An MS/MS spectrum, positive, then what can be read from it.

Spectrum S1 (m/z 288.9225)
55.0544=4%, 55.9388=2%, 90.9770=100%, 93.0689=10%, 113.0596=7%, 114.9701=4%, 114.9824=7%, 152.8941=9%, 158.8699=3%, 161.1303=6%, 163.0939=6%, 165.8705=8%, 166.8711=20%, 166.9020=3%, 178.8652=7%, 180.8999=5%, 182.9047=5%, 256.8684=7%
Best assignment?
Reads as inorganic or metal-containing ion. Estimated probability 0.65.

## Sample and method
Organism or sample type: Homo sapiens
Instrument: 6545 Q-TOF LC/MS
Study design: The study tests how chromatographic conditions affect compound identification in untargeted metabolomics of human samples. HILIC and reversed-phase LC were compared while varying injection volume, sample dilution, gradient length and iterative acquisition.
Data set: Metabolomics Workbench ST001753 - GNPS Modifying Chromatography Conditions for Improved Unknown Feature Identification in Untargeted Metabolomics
